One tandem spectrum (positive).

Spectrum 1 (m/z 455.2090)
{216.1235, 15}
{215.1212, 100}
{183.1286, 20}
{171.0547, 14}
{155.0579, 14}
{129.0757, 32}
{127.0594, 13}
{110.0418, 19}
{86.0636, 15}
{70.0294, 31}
Not annotated. tR 2.4 min.

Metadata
Species: Micrococcus sp.
Instrument: impact HD
Study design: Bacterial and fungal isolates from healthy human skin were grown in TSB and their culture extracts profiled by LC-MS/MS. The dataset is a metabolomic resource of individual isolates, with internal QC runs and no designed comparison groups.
Material: culture extract of skin isolate
Setting: human skin isolate
Medium: TSB
Extract: SPE HLB, 100% MeOH elution
Project: Human Skin Microbiome Isolates
Tags: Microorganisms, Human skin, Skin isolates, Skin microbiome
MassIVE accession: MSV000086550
